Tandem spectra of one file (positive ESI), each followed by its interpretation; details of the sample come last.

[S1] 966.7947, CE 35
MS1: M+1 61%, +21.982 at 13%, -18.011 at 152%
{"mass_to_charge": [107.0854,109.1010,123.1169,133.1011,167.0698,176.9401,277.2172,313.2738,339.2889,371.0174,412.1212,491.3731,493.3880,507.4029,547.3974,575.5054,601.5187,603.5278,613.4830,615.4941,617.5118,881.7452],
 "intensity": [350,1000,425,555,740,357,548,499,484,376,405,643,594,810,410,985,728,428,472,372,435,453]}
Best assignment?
By mass alone: 123.1169 C9H15+, 109.1010 C8H13+, 107.0854 C8H11+. Elutes at 8.2 min.

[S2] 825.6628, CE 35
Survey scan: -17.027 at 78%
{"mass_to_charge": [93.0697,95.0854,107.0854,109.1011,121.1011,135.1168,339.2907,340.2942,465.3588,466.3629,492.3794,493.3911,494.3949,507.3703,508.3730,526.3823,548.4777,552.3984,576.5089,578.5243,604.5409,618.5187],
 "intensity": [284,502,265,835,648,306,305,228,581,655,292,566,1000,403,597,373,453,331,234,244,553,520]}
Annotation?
Tentative composition C48H90NO9+. Likely class: Glycerolipids. What was isolated is the M+1 isotope of that ion. Confidence 0.89. Elutes at 8.3 min.

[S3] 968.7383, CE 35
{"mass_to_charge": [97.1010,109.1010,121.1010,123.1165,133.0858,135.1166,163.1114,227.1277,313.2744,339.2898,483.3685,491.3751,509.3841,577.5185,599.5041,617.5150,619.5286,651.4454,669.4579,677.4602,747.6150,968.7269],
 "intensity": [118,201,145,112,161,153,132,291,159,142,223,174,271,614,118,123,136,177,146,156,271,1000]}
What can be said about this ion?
By mass alone: 163.1114 C11H15O+, 135.1166 C10H15+, 123.1165 C9H15+, 121.1010 C9H13+, 109.1010 C8H13+, 97.1010 C7H13+. The spectrum may be mixed. Elutes at 8.3 min.

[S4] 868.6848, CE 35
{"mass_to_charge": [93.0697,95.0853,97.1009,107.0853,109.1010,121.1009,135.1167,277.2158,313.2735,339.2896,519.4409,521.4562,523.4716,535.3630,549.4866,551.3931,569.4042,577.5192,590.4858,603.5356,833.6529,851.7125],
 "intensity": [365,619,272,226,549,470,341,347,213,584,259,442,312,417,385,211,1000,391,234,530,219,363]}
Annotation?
By mass alone: 135.1167 C10H15+, 121.1009 C9H13+, 109.1010 C8H13+, 107.0853 C8H11+, 97.1009 C7H13+, 95.0853 C7H11+, 93.0697 C7H9+. The spectrum may be mixed. Elutes at 8.3 min.

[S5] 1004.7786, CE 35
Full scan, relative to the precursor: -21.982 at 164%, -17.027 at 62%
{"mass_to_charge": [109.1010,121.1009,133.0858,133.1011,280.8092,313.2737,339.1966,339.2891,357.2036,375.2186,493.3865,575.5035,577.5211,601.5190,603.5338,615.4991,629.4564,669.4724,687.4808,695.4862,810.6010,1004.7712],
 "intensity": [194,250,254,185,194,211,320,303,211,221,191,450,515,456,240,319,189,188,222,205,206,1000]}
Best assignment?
By mass alone: 121.1009 C9H13+, 109.1010 C8H13+. Elutes at 8.3 min.

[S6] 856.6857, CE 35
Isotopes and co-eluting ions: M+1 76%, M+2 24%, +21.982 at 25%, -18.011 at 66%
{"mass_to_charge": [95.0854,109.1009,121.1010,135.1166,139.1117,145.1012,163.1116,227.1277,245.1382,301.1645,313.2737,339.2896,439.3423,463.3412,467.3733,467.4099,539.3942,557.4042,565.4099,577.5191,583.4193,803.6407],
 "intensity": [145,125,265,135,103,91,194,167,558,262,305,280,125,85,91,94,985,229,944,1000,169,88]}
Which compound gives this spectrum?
Tentative composition C49H94NO10+. Elutes at 8.3 min.
Assigned peaks: 95.0854 C7H11+ | 109.1009 C8H13+ | 121.1010 C9H13+ | 135.1166 C10H15+ | 139.1117 C9H15O+ | 145.1012 C11H13+ | 163.1116 C11H15O+ | 227.1277 C12H19O4+ | 245.1382 C12H21O5+ | 301.1645 C15H25O6+ | 313.2737 C19H37O3+ | 339.2896 C21H39O3+ | 439.3423 C26H47O5+ | 463.3412 C28H47O5+ | 467.3733 C28H51O5+ | 467.4099 C29H55O4+ | 539.3942 C31H55O7+ | 557.4042 C31H57O8+ | 577.5191 C37H69O4+ | 583.4193 C33H59O8+ | 803.6407 C49H87O8+ (loss of 2 H2O + NH3)

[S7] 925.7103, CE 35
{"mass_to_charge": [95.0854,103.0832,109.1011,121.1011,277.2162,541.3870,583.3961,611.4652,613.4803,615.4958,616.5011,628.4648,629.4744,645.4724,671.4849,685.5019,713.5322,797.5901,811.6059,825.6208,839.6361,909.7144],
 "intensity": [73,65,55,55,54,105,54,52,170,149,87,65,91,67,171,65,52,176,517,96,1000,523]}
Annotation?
Tentative composition C55H98NaO9+. The spectrum may be mixed. Elutes at 8.3 min.
Assigned peaks: 95.0854 C7H11+ | 109.1011 C8H13+ | 121.1011 C9H13+ | 277.2162 C18H29O2+ | 583.3961 C34H56NaO6+ | 645.4724 C39H65O7+ | 797.5901 C47H82NaO8+ | 811.6059 C48H84NaO8+ | 825.6208 C49H86NaO8+

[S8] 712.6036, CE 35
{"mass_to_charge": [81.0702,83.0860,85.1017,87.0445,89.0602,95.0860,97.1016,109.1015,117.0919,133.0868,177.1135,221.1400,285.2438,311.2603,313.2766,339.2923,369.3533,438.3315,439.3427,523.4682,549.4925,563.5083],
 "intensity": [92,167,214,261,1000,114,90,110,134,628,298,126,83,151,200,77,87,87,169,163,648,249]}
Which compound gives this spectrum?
By mass alone: 109.1015 C8H13+, 97.1016 C7H13+, 95.0860 C7H11+, 89.0602 C4H9O2+, 87.0445 C4H7O2+, 85.1017 C6H13+, 83.0860 C6H11+, 81.0702 C6H9+. Often a marker: 89.0602 (polyethylene glycol unit); isomers are possible. The spectrum may be mixed. Elutes at 8.3 min.

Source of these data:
Source: Homo sapiens
Mass spectrometer: Obitrap ID-X Tribrid
Study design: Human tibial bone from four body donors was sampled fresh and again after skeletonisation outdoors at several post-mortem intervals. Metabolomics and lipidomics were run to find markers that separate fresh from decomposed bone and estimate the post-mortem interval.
Material: tibial bone
Clinical group: deceased body donor
Time: 2-10 days (fresh, pre-placement)
Method: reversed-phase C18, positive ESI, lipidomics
Decomposition stage: Fresh
Project: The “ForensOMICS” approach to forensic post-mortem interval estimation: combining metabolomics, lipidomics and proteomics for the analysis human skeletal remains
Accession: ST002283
